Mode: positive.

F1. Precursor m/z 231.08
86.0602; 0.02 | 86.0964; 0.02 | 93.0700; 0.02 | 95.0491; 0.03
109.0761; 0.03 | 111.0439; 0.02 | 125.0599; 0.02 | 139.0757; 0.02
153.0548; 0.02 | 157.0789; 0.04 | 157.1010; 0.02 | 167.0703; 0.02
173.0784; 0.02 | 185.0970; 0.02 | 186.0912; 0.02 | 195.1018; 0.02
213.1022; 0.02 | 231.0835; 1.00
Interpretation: By mass alone: 167.0703 C9H11O3+, 157.1010 C12H13+, 153.0548 C8H9O3+, 125.0599 C7H9O2+, 111.0439 C6H7O2+, 109.0761 C6H9N2+, 95.0491 C6H7O+, 93.0700 C7H9+, 86.0964 C5H12N+, 86.0602 C4H8NO+. No confident formula. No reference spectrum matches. Retention 1.8 min.

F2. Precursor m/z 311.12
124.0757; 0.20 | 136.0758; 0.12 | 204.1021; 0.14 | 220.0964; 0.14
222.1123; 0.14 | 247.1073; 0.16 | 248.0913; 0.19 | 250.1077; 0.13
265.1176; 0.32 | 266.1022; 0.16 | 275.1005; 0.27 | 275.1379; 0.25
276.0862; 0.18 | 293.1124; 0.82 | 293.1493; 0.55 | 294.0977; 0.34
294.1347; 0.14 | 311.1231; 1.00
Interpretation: By mass alone: 136.0758 C8H10NO+, 124.0757 C7H10NO+. No confident formula. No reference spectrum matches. Retention 2.3 min.

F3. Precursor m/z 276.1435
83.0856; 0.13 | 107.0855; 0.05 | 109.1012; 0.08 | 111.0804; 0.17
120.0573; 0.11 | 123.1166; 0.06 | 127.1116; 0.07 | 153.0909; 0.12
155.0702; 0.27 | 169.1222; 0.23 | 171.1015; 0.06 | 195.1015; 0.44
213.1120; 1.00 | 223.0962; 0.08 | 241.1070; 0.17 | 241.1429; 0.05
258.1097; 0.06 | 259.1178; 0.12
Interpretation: By mass alone: 171.1015 C9H15O3+, 169.1222 C10H17O2+, 155.0702 C8H11O3+, 153.0909 C9H13O2+, 127.1116 C8H15O+, 111.0804 C7H11O+, 109.1012 C8H13+, 107.0855 C8H11+, 83.0856 C6H11+. No confident formula. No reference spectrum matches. Retention 4.2 min.

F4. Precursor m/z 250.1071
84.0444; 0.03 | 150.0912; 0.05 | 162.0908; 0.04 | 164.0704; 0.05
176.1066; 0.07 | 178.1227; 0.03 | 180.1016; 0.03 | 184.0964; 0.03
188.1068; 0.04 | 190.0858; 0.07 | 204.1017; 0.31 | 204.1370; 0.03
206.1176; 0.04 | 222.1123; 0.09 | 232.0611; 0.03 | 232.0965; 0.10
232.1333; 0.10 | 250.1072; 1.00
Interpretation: By mass alone: 162.0908 C10H12NO+, 150.0912 C9H12NO+, 84.0444 C4H6NO+. No confident formula. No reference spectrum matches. Retention 3.8 min.

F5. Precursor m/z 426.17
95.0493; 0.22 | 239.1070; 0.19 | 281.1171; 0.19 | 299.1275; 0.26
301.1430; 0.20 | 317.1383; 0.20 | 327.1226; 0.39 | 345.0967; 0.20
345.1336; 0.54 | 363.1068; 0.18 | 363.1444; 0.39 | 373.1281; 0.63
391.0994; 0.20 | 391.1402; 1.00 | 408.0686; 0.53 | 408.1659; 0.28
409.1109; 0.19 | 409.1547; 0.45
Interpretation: Likely metal adduct ion. Retention 3.7 min.

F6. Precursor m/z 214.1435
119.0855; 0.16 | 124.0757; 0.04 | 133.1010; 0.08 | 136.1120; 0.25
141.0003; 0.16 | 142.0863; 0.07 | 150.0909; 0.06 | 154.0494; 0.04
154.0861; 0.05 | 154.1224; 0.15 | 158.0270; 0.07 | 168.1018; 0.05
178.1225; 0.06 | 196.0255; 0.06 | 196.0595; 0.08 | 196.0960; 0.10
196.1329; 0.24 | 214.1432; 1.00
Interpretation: By mass alone: 168.1018 C9H14NO2+, 154.1224 C9H16NO+, 154.0861 C8H12NO2+, 142.0863 C7H12NO2+, 136.1120 C9H14N+, 124.0757 C7H10NO+. No confident formula. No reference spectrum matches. Retention 2.2 min.

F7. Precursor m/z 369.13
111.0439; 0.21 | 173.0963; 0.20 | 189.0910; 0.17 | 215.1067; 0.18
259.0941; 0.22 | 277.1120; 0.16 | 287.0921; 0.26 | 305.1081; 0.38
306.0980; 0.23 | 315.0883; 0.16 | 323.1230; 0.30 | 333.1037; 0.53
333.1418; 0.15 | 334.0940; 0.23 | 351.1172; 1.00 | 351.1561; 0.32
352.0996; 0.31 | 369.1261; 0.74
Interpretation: By mass alone: 111.0439 C6H7O2+. No confident formula. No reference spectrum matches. Retention 2.2 min.

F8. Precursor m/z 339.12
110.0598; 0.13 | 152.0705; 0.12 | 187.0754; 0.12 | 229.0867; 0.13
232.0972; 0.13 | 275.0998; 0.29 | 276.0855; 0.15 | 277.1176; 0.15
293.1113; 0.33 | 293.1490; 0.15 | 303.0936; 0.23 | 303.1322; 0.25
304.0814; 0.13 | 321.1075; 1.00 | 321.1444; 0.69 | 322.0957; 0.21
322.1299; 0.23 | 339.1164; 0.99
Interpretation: By mass alone: 152.0705 C8H10NO2+, 110.0598 C6H8NO+. No confident formula. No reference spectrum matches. Retention 1.9 min.

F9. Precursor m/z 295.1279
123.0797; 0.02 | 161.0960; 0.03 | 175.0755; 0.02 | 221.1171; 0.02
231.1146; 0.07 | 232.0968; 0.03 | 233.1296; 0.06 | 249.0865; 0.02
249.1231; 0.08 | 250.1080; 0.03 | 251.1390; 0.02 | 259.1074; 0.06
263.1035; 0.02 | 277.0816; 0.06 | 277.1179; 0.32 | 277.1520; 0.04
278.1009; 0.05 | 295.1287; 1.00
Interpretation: No confident formula. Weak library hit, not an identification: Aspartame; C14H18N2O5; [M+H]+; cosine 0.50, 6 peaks. Retention 1.6 min.

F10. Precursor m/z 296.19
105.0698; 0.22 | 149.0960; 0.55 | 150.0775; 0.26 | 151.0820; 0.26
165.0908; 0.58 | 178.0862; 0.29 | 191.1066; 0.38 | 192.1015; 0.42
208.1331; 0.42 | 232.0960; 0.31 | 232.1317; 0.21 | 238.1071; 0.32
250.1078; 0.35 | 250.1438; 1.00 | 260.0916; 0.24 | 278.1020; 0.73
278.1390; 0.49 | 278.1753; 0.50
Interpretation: By mass alone: 150.0775 C6H8N5+, 105.0698 C8H9+. No confident formula. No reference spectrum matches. Retention 3.0 min.

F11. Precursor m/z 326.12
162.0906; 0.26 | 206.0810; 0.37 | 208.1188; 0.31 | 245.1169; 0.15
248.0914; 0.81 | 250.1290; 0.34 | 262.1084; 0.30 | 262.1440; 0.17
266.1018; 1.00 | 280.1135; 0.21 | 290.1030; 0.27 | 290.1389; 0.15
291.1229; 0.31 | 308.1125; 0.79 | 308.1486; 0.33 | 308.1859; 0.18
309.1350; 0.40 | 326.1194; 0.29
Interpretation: No confident formula. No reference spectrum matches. Retention 3.8 min.

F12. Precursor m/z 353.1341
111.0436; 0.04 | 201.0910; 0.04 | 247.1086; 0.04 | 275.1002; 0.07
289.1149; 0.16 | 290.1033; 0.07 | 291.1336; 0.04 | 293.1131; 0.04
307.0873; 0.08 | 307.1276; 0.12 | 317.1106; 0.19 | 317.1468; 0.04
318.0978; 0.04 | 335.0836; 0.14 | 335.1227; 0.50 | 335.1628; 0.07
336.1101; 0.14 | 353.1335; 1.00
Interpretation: By mass alone: 111.0436 C6H7O2+. No confident formula. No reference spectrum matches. Retention 1.5 min.

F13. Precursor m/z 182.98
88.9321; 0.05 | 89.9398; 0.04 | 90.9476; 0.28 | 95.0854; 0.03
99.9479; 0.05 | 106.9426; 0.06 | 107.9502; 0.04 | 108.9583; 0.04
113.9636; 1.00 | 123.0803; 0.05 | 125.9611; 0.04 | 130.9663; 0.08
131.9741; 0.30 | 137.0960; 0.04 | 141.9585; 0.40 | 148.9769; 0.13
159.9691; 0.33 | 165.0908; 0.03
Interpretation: Likely inorganic or metal-containing ion. Retention 0.5 min.

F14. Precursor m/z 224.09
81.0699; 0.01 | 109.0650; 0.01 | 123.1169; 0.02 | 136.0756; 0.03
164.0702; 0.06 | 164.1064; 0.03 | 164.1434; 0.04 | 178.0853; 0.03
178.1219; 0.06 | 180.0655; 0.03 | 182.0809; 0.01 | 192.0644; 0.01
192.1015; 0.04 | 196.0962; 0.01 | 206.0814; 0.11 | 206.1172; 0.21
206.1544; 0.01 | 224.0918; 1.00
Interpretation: By mass alone: 164.1064 C10H14NO+, 136.0756 C8H10NO+, 109.0650 C7H9O+, 81.0699 C6H9+. No confident formula. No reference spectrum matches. Retention 3.5 min.

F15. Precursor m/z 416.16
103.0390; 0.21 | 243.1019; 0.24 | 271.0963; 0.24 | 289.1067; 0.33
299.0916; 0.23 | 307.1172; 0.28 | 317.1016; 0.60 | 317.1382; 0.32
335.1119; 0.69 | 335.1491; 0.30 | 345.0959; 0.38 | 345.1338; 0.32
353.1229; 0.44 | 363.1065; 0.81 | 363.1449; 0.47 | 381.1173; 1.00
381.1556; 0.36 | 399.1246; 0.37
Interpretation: By mass alone: 103.0390 C4H7O3+. No confident formula. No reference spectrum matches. Retention 3.3 min.
